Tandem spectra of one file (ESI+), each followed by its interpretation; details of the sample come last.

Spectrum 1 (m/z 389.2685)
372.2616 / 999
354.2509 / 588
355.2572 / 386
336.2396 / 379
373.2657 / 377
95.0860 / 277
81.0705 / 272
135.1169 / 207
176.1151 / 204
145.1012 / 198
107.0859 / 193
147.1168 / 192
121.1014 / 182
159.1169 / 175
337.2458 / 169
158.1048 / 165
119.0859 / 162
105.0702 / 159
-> Best ion formula, uncertain: C24H37O4+. Some main peaks are unassigned, so the spectrum may be mixed. Elutes at 292 s.

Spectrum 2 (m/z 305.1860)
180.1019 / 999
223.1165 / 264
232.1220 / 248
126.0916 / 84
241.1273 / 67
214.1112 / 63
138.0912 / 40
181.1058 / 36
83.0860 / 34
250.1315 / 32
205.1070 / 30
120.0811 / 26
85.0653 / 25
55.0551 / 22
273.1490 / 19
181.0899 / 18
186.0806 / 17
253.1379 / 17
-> Likely formula C17H24N2O3 ([M+H]+, ion C17H25N2O3+). A better scan would help confirm this. Estimated probability 0.75. Elutes at 292 s.
Annotated peaks: m/z 180.1019 C10H14NO2+; m/z 126.0916 C7H12NO+

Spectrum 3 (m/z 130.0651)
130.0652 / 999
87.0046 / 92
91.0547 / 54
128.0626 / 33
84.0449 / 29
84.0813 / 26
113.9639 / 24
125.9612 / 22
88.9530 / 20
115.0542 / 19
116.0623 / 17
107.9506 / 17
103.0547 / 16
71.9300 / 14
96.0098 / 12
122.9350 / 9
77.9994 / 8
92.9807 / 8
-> Best ion formula, uncertain: C9H8N+. Elutes at 293 s.

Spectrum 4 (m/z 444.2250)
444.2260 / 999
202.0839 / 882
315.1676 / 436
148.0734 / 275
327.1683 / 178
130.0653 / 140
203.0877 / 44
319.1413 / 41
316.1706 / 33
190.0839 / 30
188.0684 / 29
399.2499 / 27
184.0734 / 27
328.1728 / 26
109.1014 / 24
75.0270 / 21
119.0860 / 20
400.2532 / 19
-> Best ion formula, uncertain: C25H31N3NaO3+. Class: Indoles and derivatives. Estimated probability 0.89. Elutes at 294 s.
Annotated peaks: m/z 444.2260 C25H31N3NaO3+ precursor; m/z 327.1683 C17H24N2NaO3+; m/z 319.1413 C18H20N2NaO2+; m/z 315.1676 C16H24N2NaO3+; m/z 202.0839 C10H13NNaO2+; m/z 148.0734 C7H11NNaO+; m/z 130.0653 C9H8N+

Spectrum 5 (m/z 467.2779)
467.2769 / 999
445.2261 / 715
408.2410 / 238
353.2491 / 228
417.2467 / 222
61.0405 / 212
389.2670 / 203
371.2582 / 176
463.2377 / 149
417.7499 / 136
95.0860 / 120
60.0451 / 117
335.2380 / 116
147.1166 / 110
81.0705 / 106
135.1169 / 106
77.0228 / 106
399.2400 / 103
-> Best ion formula, uncertain: C27H40NaO5+. This ion alone may not settle the call. Elutes at 294 s.

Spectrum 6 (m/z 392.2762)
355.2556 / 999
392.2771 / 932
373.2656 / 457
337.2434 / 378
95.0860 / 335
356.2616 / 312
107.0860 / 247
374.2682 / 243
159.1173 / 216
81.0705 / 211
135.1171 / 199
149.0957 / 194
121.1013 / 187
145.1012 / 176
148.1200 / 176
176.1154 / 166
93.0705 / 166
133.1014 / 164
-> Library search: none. Formula: undetermined. Fragments with one fitting formula: 159.1173 C12H15+, 145.1012 C11H13+, 135.1171 C10H15+, 133.1014 C10H13+, 121.1013 C9H13+, 107.0860 C8H11+, 95.0860 C7H11+, 93.0705 C7H9+, 81.0705 C6H9+. Elutes at 295 s.

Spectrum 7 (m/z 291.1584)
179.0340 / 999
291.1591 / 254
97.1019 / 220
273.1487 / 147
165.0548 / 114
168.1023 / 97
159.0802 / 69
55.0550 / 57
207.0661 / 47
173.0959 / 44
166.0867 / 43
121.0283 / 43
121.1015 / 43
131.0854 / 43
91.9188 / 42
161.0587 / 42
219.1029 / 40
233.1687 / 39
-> Best ion formula, uncertain: C17H23O4+. Estimated probability 0.76. Elutes at 297 s.
Annotated peaks: m/z 291.1591 C17H23O4+ precursor; m/z 273.1487 C17H21O3+ (H2O lost); m/z 207.0661 C11H11O4+ (C6H12 lost); m/z 179.0340 C9H7O4+; m/z 173.0959 C12H13O+; m/z 165.0548 C9H9O3+; m/z 159.0802 C11H11O+; m/z 131.0854 C10H11+; m/z 121.1015 C9H13+; m/z 121.0283 C7H5O2+; m/z 97.1019 C7H13+; m/z 55.0550 C4H7+

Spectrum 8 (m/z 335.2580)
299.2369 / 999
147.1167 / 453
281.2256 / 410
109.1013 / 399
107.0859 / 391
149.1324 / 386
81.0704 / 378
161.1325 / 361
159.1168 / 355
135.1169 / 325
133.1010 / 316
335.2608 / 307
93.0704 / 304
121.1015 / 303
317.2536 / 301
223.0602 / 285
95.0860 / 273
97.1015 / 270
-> [M+H]+ of C21H34O3; a weak lead is 11-Keto-pregnanediol, CC(O)C1CCC2C3CCC4CC(O)CCC4(C)C3C(=O)CC12C or something close to it. Class: Steroids and steroid derivatives. Estimated probability 0.63. Elutes at 297 s.
Annotated peaks: m/z 335.2608 C21H35O3+ precursor; m/z 299.2369 C21H31O+ (2 H2O lost); m/z 281.2256 C21H29+ (3 H2O lost); m/z 161.1325 C12H17+; m/z 159.1168 C12H15+; m/z 149.1324 C11H17+; m/z 147.1167 C11H15+; m/z 135.1169 C10H15+; m/z 133.1010 C10H13+; m/z 121.1015 C9H13+; m/z 109.1013 C8H13+; m/z 107.0859 C8H11+; m/z 97.1015 C7H13+; m/z 95.0860 C7H11+; m/z 93.0704 C7H9+; m/z 81.0704 C6H9+
Candidates for C21H34O3 [M+H]+, with the chance of each: 11-Keto-pregnanediol, CC(O)C1CCC2C3CCC4CC(O)CCC4(C)C3C(=O)CC12C: 0.11; none of these: 0.89

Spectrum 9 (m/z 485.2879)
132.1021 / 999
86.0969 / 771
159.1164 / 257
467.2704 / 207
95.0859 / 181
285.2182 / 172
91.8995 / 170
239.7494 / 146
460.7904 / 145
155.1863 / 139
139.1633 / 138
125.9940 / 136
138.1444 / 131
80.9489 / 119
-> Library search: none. Formula: undetermined. Fragments with one fitting formula: 159.1164 C12H15+, 132.1021 C6H14NO2+, 95.0859 C7H11+, 86.0969 C5H12N+. Possible markers: 86.0969 (leucine or isoleucine immonium). Elutes at 298 s.

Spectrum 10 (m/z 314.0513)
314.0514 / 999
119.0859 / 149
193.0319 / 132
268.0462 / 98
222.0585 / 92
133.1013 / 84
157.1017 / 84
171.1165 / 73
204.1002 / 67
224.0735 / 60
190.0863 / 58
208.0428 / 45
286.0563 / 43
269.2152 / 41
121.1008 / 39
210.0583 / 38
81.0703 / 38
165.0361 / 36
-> Best ion formula, uncertain: C13H16NO4S2+. A better scan would help confirm this. Estimated probability 0.69. Elutes at 301 s.
Annotated peaks: m/z 314.0514 C13H16NO4S2+ precursor; m/z 286.0563 C12H16NO3S2+ (CO lost); m/z 268.0462 C12H14NO2S2+ (CH2O2 lost); m/z 224.0735 C11H14NO2S+ (C2H2O2S lost); m/z 222.0585 C11H12NO2S+ (C2H4O2S lost); m/z 210.0583 C10H12NO2S+; m/z 208.0428 C10H10NO2S+; m/z 193.0319 C10H9O2S+; m/z 190.0863 C11H12NO2+; m/z 171.1165 C13H15+; m/z 165.0361 C9H9OS+; m/z 157.1017 C12H13+; m/z 133.1013 C10H13+; m/z 121.1008 C9H13+; m/z 119.0859 C9H11+; m/z 81.0703 C6H9+
Candidates for C13H15NO4S2 [M+H]+, with the chance of each: Rentiapril, O=C(O)C1CSC(c2ccccc2O)N1C(=O)CCS: 0.18; none of these: 0.82

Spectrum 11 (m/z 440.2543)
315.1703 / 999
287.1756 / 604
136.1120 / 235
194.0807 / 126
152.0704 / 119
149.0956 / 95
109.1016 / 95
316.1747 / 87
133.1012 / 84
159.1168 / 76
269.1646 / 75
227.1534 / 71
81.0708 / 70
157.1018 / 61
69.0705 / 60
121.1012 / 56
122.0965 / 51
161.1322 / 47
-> Best ion formula, uncertain: C25H34N3O4+. This ion alone may not settle the call. Estimated probability 0.52. Elutes at 304 s.
Annotated peaks: m/z 315.1703 C18H23N2O3+; m/z 287.1756 C17H23N2O2+; m/z 269.1646 C17H21N2O+; m/z 194.0807 C10H12NO3+; m/z 161.1322 C12H17+; m/z 159.1168 C12H15+; m/z 157.1018 C12H13+; m/z 152.0704 C8H10NO2+; m/z 149.0956 C10H13O+; m/z 136.1120 C9H14N+; m/z 133.1012 C10H13+; m/z 122.0965 C8H12N+; m/z 121.1012 C9H13+; m/z 109.1016 C8H13+; m/z 81.0708 C6H9+; m/z 69.0705 C5H9+

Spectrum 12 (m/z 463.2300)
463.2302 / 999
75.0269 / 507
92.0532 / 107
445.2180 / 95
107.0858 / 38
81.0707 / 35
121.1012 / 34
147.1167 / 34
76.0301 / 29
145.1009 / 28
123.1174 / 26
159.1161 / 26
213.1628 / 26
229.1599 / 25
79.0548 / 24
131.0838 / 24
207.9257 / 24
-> Best ion formula, uncertain: C23H36NaO8+. Elutes at 305 s.

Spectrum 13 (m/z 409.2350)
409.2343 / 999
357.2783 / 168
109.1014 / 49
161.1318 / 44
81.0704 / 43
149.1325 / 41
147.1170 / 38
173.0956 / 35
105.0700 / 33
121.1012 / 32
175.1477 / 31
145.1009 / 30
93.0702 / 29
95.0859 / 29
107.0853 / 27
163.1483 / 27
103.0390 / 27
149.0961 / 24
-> Best ion formula, uncertain: C24H34NaO4+. Estimated probability 0.56. Elutes at 305 s.
Annotated peaks: m/z 409.2343 C24H34NaO4+ precursor; m/z 175.1477 C13H19+; m/z 173.0956 C12H13O+; m/z 163.1483 C12H19+; m/z 161.1318 C12H17+; m/z 149.1325 C11H17+; m/z 149.0961 C10H13O+; m/z 147.1170 C11H15+; m/z 145.1009 C11H13+; m/z 121.1012 C9H13+; m/z 109.1014 C8H13+; m/z 107.0853 C8H11+; m/z 105.0700 C8H9+; m/z 103.0390 C4H7O3+; m/z 95.0859 C7H11+; m/z 93.0702 C7H9+; m/z 81.0704 C6H9+

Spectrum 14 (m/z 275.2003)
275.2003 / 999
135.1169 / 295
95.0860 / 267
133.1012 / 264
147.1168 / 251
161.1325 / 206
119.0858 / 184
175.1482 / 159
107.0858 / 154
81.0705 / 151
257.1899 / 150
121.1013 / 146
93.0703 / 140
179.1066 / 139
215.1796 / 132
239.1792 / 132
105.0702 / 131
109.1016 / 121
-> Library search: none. Formula: undetermined. Mass differences fit H2O to 257.1899, 2 H2O to 239.1792, C2H4O2 to 215.1796. Fragments with one fitting formula: 161.1325 C12H17+, 147.1168 C11H15+, 135.1169 C10H15+, 133.1012 C10H13+, 121.1013 C9H13+, 119.0858 C9H11+, 109.1016 C8H13+, 107.0858 C8H11+, 105.0702 C8H9+, 95.0860 C7H11+, 93.0703 C7H9+, 81.0705 C6H9+. Elutes at 306 s.

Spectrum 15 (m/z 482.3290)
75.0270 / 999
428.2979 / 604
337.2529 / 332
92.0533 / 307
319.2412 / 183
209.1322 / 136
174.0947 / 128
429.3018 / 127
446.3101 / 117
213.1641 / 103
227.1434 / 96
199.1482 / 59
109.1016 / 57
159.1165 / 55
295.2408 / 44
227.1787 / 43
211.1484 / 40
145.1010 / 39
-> [M+H]+ of C27H47NO4S; a weak lead is CSCCNC(=O)CCC(C)C1CCC2C3C(O)CC4CC(O)CCC4(C)C3CC(O)C12C or something close to it. Estimated probability 0.52. Elutes at 308 s.
Annotated peaks: m/z 446.3101 C27H44NO2S+ (2 H2O lost); m/z 428.2979 C27H42NOS+ (3 H2O lost); m/z 337.2529 C24H33O+; m/z 319.2412 C24H31+; m/z 227.1787 C17H23+; m/z 227.1434 C16H19O+; m/z 213.1641 C16H21+; m/z 209.1322 C16H17+; m/z 199.1482 C15H19+; m/z 174.0947 C8H16NOS+; m/z 159.1165 C12H15+; m/z 109.1016 C8H13+; m/z 92.0533 C3H10NS+; m/z 75.0270 C3H7S+
Candidates for C27H47NO4S [M+H]+, with the chance of each: CSCCNC(=O)CCC(C)C1CCC2C3C(O)CC4CC(O)CCC4(C)C3CC(O)C12C: 0.26; CSCCNC(=O)CCC(C)C1CCC2C3C(O)C(O)C4CC(O)CCC4(C)C3CCC12C: 0.14; CSCCNC(=O)CCC(C)C1C(O)CC2C3C(O)CC4CC(O)CCC4(C)C3CCC21C (in silico): 0.03; none of these: 0.57

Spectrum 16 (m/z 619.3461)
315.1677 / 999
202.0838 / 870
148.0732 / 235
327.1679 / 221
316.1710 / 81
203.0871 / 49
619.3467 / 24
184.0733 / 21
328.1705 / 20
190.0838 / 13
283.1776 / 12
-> Likely Stercobilinogen, CCC1C(=O)NC(Cc2[nH]c(Cc3[nH]c(CC4NC(=O)C(C)C4CC)c(C)c3CCC(=O)O)c(CCC(=O)O)c2C)C1C (C33H48N4O6, [M+Na]+). Estimated probability 0.77. Elutes at 309 s.
Annotated peaks: m/z 619.3467 C33H48N4NaO6+ precursor; m/z 327.1679 C17H24N2NaO3+; m/z 202.0838 C10H13NNaO2+; m/z 148.0732 C7H11NNaO+
Candidates for C33H48N4O6 [M+Na]+, with the chance of each: Stercobilinogen, CCC1C(=O)NC(Cc2[nH]c(Cc3[nH]c(CC4NC(=O)C(C)C4CC)c(C)c3CCC(=O)O)c(CCC(=O)O)c2C)C1C: 0.77; none of these: 0.23

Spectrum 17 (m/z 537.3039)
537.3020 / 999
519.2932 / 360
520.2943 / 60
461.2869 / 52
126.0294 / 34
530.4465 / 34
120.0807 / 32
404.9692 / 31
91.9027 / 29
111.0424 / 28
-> Best ion formula, uncertain: C27H46NaO9+. Estimated probability 0.83. Elutes at 309 s.
Annotated peaks: m/z 537.3020 C27H46NaO9+ precursor; m/z 519.2932 C27H44NaO8+ (H2O lost); m/z 461.2869 C25H42NaO6+ (C2H4O3 lost); m/z 111.0424 C4H8NaO2+

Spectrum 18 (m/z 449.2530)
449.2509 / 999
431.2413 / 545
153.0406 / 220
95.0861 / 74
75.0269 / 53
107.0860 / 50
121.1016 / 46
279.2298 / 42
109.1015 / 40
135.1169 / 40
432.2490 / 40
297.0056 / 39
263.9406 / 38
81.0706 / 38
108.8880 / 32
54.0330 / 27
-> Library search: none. Formula: undetermined. Fragments with one fitting formula: 135.1169 C10H15+, 121.1016 C9H13+, 109.1015 C8H13+, 107.0860 C8H11+, 95.0861 C7H11+, 81.0706 C6H9+. Elutes at 310 s.

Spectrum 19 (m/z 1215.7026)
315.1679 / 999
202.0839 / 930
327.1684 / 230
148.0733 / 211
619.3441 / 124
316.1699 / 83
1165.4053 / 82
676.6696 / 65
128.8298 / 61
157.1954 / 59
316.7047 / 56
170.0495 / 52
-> Best ion formula, uncertain: C66H96N8NaO12+. Class: Tetrapyrroles and derivatives. Estimated probability 0.88. Elutes at 311 s.
Annotated peaks: m/z 157.1954 C11H25+; m/z 148.0733 C7H11NNaO+
Candidates for C33H48N4O6 [2M+Na]+, with the chance of each: Stercobilinogen, CCC1C(=O)NC(Cc2[nH]c(Cc3[nH]c(CC4NC(=O)C(C)C4CC)c(C)c3CCC(=O)O)c(CCC(=O)O)c2C)C1C: 0.30; none of these: 0.70

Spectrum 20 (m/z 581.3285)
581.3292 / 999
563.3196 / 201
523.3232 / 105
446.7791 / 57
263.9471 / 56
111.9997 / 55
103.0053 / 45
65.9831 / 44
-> Likely formula C29H50O10 ([M+Na]+, ion C29H50NaO10+). This ion alone may not settle the call. Estimated probability 0.87. Elutes at 311 s.
Annotated peaks: m/z 581.3292 C29H50NaO10+ precursor; m/z 563.3196 C29H48NaO9+ (H2O lost); m/z 523.3232 C27H48NaO8+ (C2H2O2 lost)

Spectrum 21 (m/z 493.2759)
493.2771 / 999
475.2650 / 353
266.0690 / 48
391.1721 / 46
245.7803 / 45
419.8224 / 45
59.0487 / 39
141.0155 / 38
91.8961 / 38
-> Best ion formula, uncertain: C25H42NaO8+. A better scan would help confirm this. Elutes at 311 s.

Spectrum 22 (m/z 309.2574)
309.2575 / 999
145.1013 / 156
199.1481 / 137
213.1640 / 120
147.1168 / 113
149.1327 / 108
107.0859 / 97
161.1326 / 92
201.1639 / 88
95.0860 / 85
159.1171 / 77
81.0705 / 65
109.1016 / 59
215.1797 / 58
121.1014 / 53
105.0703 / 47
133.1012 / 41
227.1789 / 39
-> Likely formula C23H36O2 ([M+H-2H2O]+, ion C23H33+). Class: Steroids and steroid derivatives. Estimated probability 0.78. Elutes at 312 s.
Annotated peaks: m/z 309.2575 C23H33+ precursor; m/z 227.1789 C17H23+ (C6H10 lost); m/z 215.1797 C16H23+ (C7H10 lost); m/z 213.1640 C16H21+ (C7H12 lost); m/z 201.1639 C15H21+; m/z 199.1481 C15H19+; m/z 161.1326 C12H17+; m/z 159.1171 C12H15+; m/z 149.1327 C11H17+; m/z 147.1168 C11H15+; m/z 145.1013 C11H13+; m/z 133.1012 C10H13+; m/z 121.1014 C9H13+; m/z 109.1016 C8H13+; m/z 107.0859 C8H11+; m/z 105.0703 C8H9+; m/z 95.0860 C7H11+; m/z 81.0705 C6H9+

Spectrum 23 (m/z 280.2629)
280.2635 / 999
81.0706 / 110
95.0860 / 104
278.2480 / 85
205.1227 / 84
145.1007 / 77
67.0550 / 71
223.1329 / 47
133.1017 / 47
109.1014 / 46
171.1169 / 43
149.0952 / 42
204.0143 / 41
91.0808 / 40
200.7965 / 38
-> Best ion formula, uncertain: C18H34NO+. Estimated probability 0.90. Elutes at 312 s.
Annotated peaks: m/z 280.2635 C18H34NO+ precursor; m/z 149.0952 C10H13O+; m/z 145.1007 C11H13+; m/z 133.1017 C10H13+; m/z 109.1014 C8H13+; m/z 95.0860 C7H11+; m/z 81.0706 C6H9+; m/z 67.0550 C5H7+

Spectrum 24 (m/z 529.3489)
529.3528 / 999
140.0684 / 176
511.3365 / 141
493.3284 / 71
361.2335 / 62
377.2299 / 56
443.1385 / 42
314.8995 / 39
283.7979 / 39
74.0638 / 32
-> Best ion formula, uncertain: C30H50NaO6+. Elutes at 313 s.

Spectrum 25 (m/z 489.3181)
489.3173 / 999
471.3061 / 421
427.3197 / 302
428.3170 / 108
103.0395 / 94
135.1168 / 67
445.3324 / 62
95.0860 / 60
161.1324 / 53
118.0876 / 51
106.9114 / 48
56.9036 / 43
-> Best ion formula, uncertain: C27H46NaO6+. A better scan would help confirm this. Elutes at 314 s.

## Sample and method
Organism: Rattus norvegicus
Acquired on: Q Exactive
This injection: extract: methanol-water methanol-water (1:1); strain: Sprague Dawley; time: time point 3; material: feces; treatment: control diet; latitude and longitude as deposited: 42.06 N, 87.67 W; method: C18 reverse phase, positive mode, Q Exactive; sleep: sleep deprivation
Dataset: ONR Primary - Stool and Plasma
